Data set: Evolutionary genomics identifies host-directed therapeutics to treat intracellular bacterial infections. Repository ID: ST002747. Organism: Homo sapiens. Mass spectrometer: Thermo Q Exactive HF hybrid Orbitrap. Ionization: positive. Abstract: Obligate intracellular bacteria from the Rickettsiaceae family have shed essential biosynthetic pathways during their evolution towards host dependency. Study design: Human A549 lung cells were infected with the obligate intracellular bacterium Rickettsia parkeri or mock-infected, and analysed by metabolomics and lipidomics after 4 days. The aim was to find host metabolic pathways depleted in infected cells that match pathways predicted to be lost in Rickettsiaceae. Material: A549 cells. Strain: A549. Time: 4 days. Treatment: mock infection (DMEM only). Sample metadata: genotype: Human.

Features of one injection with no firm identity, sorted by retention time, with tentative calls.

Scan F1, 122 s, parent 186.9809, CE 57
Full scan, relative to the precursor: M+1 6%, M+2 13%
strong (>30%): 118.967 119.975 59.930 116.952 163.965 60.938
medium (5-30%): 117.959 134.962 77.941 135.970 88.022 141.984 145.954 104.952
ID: Likely inorganic or metal-containing ion.

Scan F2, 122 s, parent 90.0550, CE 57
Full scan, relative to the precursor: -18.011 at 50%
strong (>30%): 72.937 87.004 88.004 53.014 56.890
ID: Ion formula C3H8NO2+; adduct and structure open. This scan alone may not settle the call. Much of the strong signal is not assigned to this ion.

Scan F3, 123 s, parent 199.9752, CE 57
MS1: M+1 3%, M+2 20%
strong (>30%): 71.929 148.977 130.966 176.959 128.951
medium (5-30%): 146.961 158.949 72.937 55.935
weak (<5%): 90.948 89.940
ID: Likely inorganic or metal-containing ion.
